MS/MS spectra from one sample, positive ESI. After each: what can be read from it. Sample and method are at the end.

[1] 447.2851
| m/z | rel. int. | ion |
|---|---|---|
| 58.066 | 63 | C3H8N+ |
| 74.097 | 88 | C4H12N+ |
| 107.086 | 20 | C8H11+ |
| 134.096 | 42 | C9H12N+ |
| 136.062 | 66 |  |
| 147.080 | 21 | C10H11O+ |
| 251.180 | 31 | C19H23+ (loss of C6H16N2O5) |
| 269.190 | 62 | C19H25O+ (loss of C6H14N2O4) |
| 306.206 | 24 | C18H28NO3+ (loss of C7H11NO2) |
| 329.210 | 69 |  |
| 330.210 | 20 | C23H26N2+• |
| 346.237 | 21 | C21H32NO3+ (loss of C4H7NO2) |
| 348.216 | 21 |  |
| 447.287 | 100 | C25H39N2O5+ (precursor) |
Interpretation: Tentative composition C25H39N2O5+. This ion alone may not settle the call. RT = 252 s

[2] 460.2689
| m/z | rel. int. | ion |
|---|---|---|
| 60.045 | 17 | C2H6NO+ |
| 74.097 | 75 | C4H12N+ |
| 81.070 | 21 | C6H9+ |
| 95.086 | 21 | C7H11+ |
| 121.101 | 16 |  |
| 123.117 | 29 |  |
| 136.062 | 100 |  |
| 145.065 | 62 | C10H9O+ |
| 145.101 | 23 |  |
| 147.080 | 32 | C10H11O+ |
| 187.112 | 91 | C13H15O+ |
| 283.205 | 45 | C20H27O+ (loss of C6H11NO5) |
| 401.232 | 33 |  |
| 460.267 | 50 | C26H38NO6+ (precursor) |
Interpretation: Tentative composition C26H38NO6+. RT = 254 s

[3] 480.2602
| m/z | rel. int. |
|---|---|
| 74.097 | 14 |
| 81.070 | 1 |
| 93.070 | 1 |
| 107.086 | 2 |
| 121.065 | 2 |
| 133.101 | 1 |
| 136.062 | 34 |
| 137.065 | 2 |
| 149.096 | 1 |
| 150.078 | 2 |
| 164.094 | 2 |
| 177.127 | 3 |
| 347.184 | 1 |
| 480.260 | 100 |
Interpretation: Small ions: 164.094 C7H10N5+, 150.078 C6H8N5+, 121.065 C8H9O+, 107.086 C8H11+. RT = 254 s

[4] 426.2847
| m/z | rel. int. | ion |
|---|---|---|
| 57.071 | 9 | C4H9+ |
| 59.050 | 3 |  |
| 74.097 | 100 | C4H12N+ |
| 75.100 | 4 |  |
| 81.070 | 4 | C6H9+ |
| 95.049 | 4 | C6H7O+ |
| 97.029 | 3 |  |
| 105.034 | 3 |  |
| 121.029 | 17 | C7H5O2+ |
| 136.062 | 79 |  |
| 150.077 | 18 |  |
| 155.071 | 5 | C8H11O3+ |
| 217.961 | 5 |  |
Interpretation: Tentative composition C23H40NO6+. This ion alone may not settle the call. RT = 256 s

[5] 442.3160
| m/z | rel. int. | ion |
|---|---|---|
| 57.071 | 9 | C4H9+ |
| 74.097 | 100 | C4H12N+ |
| 75.100 | 5 |  |
| 95.086 | 6 | C7H11+ |
| 97.065 | 6 | C6H9O+ |
| 105.070 | 10 | C8H9+ |
| 107.049 | 5 | C7H7O+ |
| 123.081 | 9 | C8H11O+ |
| 136.062 | 22 |  |
| 151.075 | 12 | C9H11O2+ |
| 169.086 | 7 | C9H13O3+ |
| 209.117 | 22 | C12H17O3+ |
| 289.180 | 5 |  |
| 307.191 | 9 |  |
Interpretation: Tentative composition C24H44NO6+. RT = 257 s

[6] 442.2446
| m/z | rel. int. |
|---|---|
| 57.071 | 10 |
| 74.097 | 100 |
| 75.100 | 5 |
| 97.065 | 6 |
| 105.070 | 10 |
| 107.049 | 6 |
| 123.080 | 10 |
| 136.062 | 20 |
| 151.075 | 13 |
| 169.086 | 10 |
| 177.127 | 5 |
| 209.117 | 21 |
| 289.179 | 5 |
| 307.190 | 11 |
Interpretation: Small ions: 169.086 C9H13O3+, 123.080 C8H11O+, 107.049 C7H7O+, 105.070 C8H9+, 97.065 C6H9O+, 74.097 C4H12N+. RT = 257 s

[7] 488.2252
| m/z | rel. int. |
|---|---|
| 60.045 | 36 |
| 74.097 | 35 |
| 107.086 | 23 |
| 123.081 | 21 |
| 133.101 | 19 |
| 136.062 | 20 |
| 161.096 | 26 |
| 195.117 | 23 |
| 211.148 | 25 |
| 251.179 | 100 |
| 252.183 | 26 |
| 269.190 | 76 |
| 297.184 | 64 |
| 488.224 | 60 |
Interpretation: Small ions: 161.096 C11H13O+, 123.081 C8H11O+, 107.086 C8H11+, 74.097 C4H12N+. RT = 258 s

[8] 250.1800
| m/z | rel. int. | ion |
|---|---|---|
| 60.045 | 26 |  |
| 71.050 | 44 | C4H7O+ (loss of C11H17NO) |
| 107.086 | 25 | C8H11+ (loss of C7H13NO2) |
| 109.065 | 83 | C7H9O+ (loss of C8H15NO) |
| 121.101 | 26 |  |
| 123.081 | 100 | C8H11O+ (loss of C7H13NO) |
| 131.086 | 27 |  |
| 133.101 | 31 |  |
| 135.080 | 33 | C9H11O+ (loss of C6H13NO) |
| 155.085 | 45 | C12H11+ (loss of C3H13NO2) |
| 173.132 | 55 |  |
| 191.143 | 54 | C13H19O+ (loss of C2H5NO) |
| 197.133 | 31 | C15H17+ (loss of 2 H2O + NH3) |
| 211.148 | 33 |  |
Interpretation: Tentative composition C15H24NO2+. RT = 260 s

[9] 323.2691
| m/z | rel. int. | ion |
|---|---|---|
| 57.071 | 10 | C4H9+ |
| 58.066 | 33 | C3H8N+ |
| 60.045 | 5 | C2H6NO+ |
| 74.097 | 100 | C4H12N+ |
| 93.070 | 4 | C7H9+ |
| 95.086 | 4 | C7H11+ |
| 100.076 | 13 | C5H10NO+ |
| 107.086 | 6 | C8H11+ |
| 133.101 | 4 |  |
| 136.062 | 4 |  |
| 217.122 | 8 |  |
| 227.143 | 29 |  |
| 249.164 | 7 |  |
| 267.174 | 30 |  |
Interpretation: Tentative composition C19H35N2O2+. This ion alone may not settle the call. RT = 260 s

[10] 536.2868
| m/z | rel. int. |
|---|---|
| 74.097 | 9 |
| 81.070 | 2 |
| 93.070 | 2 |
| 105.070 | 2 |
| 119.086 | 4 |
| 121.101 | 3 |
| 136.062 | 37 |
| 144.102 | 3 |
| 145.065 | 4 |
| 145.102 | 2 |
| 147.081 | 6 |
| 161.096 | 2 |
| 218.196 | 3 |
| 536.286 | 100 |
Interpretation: Small ions: 145.065 C10H9O+, 144.102 C7H14NO2+, 119.086 C9H11+, 105.070 C8H9+, 93.070 C7H9+, 74.097 C4H12N+. RT = 261 s

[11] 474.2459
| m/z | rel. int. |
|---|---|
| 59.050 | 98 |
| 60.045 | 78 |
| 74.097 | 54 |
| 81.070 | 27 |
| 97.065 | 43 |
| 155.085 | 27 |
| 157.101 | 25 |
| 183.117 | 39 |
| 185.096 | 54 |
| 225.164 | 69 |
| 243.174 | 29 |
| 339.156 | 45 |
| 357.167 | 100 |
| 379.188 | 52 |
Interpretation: Small ions: 155.085 C12H11+, 97.065 C6H9O+, 81.070 C6H9+, 74.097 C4H12N+. RT = 263 s

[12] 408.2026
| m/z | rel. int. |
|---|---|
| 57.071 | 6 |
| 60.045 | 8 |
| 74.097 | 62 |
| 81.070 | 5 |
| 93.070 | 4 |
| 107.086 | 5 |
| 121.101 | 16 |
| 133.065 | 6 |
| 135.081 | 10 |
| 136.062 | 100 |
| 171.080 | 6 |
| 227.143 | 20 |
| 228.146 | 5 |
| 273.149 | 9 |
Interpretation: Small ions: 135.081 C9H11O+, 107.086 C8H11+, 74.097 C4H12N+. RT = 267 s

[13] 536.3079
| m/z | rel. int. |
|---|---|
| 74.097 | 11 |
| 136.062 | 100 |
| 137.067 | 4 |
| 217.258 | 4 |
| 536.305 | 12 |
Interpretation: Small ions: 74.097 C4H12N+. RT = 268 s

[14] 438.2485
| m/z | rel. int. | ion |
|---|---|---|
| 57.071 | 10 | C4H9+ |
| 58.066 | 11 | C3H8N+ |
| 74.097 | 100 | C4H12N+ |
| 107.086 | 4 | C8H11+ |
| 114.091 | 5 | C6H12NO+ |
| 136.062 | 37 |  |
| 177.128 | 4 |  |
| 187.075 | 11 | C12H11O2+ |
| 205.122 | 5 | C13H17O2+ |
| 218.162 | 4 |  |
| 231.138 | 5 | C15H19O2+ |
| 360.217 | 6 | C21H30NO4+ (loss of C2H6O3) |
| 361.198 | 4 |  |
| 378.227 | 10 |  |
Interpretation: Tentative composition C23H36NO7+. This ion alone may not settle the call. RT = 273 s

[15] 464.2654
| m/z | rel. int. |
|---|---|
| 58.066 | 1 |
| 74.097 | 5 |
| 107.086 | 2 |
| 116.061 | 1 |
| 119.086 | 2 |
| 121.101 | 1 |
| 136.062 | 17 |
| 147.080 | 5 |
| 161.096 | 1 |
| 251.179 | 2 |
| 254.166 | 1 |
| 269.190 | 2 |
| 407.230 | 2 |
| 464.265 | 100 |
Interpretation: Small ions: 147.080 C10H11O+, 119.086 C9H11+, 107.086 C8H11+, 74.097 C4H12N+. RT = 274 s

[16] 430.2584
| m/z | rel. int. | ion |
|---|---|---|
| 58.066 | 100 | C3H8N+ |
| 74.097 | 68 | C4H12N+ |
| 100.076 | 37 | C5H10NO+ |
| 107.086 | 9 | C8H11+ |
| 109.102 | 14 | C8H13+ |
| 136.062 | 30 |  |
| 147.080 | 27 | C10H11O+ |
| 211.149 | 9 | C16H19+ |
| 229.158 | 16 | C16H21O+ |
| 253.195 | 32 | C19H25+ (loss of C6H11NO5) |
| 269.190 | 21 | C19H25O+ (loss of C6H11NO4) |
| 300.196 | 14 | C19H26NO2+ (loss of C6H10O3) |
| 331.227 | 11 | C21H31O3+ (loss of C4H5NO2) |
| 430.263 | 26 | C25H36NO5+ (precursor) |
Interpretation: Tentative composition C25H36NO5+. RT = 274 s

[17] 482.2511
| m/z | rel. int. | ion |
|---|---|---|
| 57.071 | 8 | C4H9+ |
| 74.097 | 84 | C4H12N+ |
| 75.100 | 4 |  |
| 93.070 | 4 |  |
| 95.086 | 4 |  |
| 107.086 | 5 | C8H11+ |
| 136.062 | 84 |  |
| 164.093 | 4 | C6H14NO4+ |
| 167.106 | 4 |  |
| 283.166 | 4 |  |
| 383.183 | 100 | C21H28NaO5+ (loss of C5H9NO) |
| 384.186 | 26 |  |
| 424.196 | 16 |  |
| 482.250 | 71 | C26H37NNaO6+ (precursor) |
Interpretation: Tentative composition C26H37NNaO6+. This ion alone may not settle the call. RT = 275 s

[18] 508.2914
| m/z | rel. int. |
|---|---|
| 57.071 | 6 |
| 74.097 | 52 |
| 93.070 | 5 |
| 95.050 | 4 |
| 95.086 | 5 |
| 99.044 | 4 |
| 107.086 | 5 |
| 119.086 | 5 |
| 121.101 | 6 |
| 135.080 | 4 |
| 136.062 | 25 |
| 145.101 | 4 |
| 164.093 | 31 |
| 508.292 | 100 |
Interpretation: Small ions: 164.093 C7H10N5+, 135.080 C9H11O+, 119.086 C9H11+, 107.086 C8H11+, 99.044 C5H7O2+, 95.086 C7H11+, 95.050 C6H7O+, 93.070 C7H9+. RT = 278 s

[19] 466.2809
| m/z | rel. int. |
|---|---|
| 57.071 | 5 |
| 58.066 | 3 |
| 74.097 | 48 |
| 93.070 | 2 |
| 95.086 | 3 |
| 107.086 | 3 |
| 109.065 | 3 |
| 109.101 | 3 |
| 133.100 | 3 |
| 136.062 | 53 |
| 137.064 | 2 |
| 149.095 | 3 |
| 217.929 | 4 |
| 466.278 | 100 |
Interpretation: Small ions: 109.101 C8H13+, 109.065 C7H9O+, 107.086 C8H11+, 95.086 C7H11+, 74.097 C4H12N+, 58.066 C3H8N+. RT = 278 s

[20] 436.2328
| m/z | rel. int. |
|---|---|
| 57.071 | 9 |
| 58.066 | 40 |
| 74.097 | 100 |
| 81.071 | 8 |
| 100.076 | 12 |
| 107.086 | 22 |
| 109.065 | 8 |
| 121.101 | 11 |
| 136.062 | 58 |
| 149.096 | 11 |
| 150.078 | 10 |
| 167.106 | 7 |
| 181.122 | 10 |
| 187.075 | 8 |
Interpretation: Small ions: 149.096 C10H13O+, 109.065 C7H9O+, 107.086 C8H11+, 100.076 C5H10NO+. RT = 278 s

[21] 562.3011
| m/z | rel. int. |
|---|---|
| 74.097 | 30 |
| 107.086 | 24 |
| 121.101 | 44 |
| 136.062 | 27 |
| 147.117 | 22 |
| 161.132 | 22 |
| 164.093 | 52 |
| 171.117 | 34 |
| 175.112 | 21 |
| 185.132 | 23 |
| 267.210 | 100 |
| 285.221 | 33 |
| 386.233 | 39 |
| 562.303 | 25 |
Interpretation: Small ions: 164.093 C7H10N5+, 161.132 C12H17+, 107.086 C8H11+. RT = 280 s

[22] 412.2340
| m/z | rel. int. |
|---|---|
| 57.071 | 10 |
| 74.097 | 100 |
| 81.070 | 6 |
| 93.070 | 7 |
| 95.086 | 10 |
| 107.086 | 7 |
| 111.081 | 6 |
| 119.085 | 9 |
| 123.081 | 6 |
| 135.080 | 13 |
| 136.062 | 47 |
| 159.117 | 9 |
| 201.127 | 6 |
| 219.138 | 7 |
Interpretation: Small ions: 135.080 C9H11O+, 123.081 C8H11O+, 119.085 C9H11+, 111.081 C7H11O+, 107.086 C8H11+, 95.086 C7H11+, 93.070 C7H9+, 81.070 C6H9+, 74.097 C4H12N+. RT = 281 s

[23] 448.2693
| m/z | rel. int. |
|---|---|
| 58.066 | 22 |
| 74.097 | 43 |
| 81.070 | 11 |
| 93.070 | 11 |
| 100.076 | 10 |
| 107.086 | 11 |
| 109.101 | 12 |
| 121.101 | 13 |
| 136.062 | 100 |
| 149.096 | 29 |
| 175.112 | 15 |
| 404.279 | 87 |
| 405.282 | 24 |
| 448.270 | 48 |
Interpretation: Small ions: 149.096 C10H13O+, 109.101 C8H13+, 107.086 C8H11+, 100.076 C5H10NO+, 93.070 C7H9+, 81.070 C6H9+. RT = 281 s

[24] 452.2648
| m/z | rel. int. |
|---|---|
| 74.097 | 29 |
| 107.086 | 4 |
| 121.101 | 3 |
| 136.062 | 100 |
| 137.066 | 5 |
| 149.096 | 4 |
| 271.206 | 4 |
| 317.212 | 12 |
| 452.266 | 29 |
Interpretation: Unknown. RT = 282 s

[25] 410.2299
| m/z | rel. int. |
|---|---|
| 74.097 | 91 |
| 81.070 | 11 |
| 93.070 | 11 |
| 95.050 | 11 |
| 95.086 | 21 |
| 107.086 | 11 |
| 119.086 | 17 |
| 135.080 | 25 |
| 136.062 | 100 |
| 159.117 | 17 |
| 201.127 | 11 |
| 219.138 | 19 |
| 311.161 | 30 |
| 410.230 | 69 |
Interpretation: Small ions: 135.080 C9H11O+, 119.086 C9H11+, 107.086 C8H11+, 95.086 C7H11+, 95.050 C6H7O+, 93.070 C7H9+, 81.070 C6H9+. RT = 283 s

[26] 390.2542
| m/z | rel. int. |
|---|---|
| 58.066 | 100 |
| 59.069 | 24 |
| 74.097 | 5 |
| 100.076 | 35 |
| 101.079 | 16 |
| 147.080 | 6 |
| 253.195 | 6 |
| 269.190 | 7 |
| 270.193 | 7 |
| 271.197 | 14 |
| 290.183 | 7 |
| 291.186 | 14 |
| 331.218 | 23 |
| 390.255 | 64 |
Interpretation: Small ions: 147.080 C10H11O+, 100.076 C5H10NO+. RT = 284 s

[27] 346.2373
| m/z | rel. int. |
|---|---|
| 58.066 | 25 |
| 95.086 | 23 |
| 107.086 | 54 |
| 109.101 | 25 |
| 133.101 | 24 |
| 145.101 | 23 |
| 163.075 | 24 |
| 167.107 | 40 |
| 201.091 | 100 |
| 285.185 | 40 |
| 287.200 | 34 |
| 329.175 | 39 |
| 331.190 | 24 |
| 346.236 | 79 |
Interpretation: Ranked ion formulas (unconfirmed): C21H32NO3+ (71% of fragment height). Top candidate: [M+H]+ of C21H31NO3. Assuming C21H32NO3+: fragments: 287.200 C19H27O2+, 285.185 C19H25O2+, 201.091 C13H13O2+, 167.107 C10H15O2+, 163.075 C10H11O2+, 109.101 C8H13+, 107.086 C8H11+, 95.086 C7H11+, 58.066 C3H8N+. RT = 285 s

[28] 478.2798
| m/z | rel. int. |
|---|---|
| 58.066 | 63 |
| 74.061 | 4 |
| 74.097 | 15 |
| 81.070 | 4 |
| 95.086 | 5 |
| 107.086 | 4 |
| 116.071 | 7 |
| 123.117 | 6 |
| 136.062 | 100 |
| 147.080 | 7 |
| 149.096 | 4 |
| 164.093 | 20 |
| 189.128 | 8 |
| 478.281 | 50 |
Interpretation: Tentative composition C26H40NO7+. This ion alone may not settle the call. RT = 285 s

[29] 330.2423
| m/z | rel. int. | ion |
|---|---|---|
| 74.097 | 33 | C4H12N+ |
| 107.086 | 57 | C8H11+ |
| 131.086 | 34 |  |
| 147.080 | 37 | C10H11O+ (loss of C11H21NO) |
| 149.096 | 100 | C10H13O+ (loss of C11H19NO) |
| 159.117 | 37 |  |
| 171.117 | 34 |  |
| 197.133 | 34 | C15H17+ (loss of C6H15NO2) |
| 201.091 | 35 | C13H13O2+ (loss of C8H19N) |
| 253.195 | 49 | C19H25+ (loss of C2H7NO2) |
| 255.211 | 54 | C19H27+ (loss of C2H5NO2) |
| 271.205 | 84 | C19H27O+ (loss of C2H5NO) |
| 273.221 | 38 | C19H29O+ (loss of C2H3NO) |
| 330.245 | 71 | C21H32NO2+ (precursor) |
Interpretation: Tentative composition C21H32NO2+. RT = 285 s

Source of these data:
Source given for the study: environmental samples
MS platform: Q Exactive HF
Preparation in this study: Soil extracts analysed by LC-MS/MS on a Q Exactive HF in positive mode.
This injection: setting: forest; material: forest soil; method: positive mode LC-MS/MS, Q Exactive HF
Dataset: Tuebingen Forest Soil Meta-Metabolome
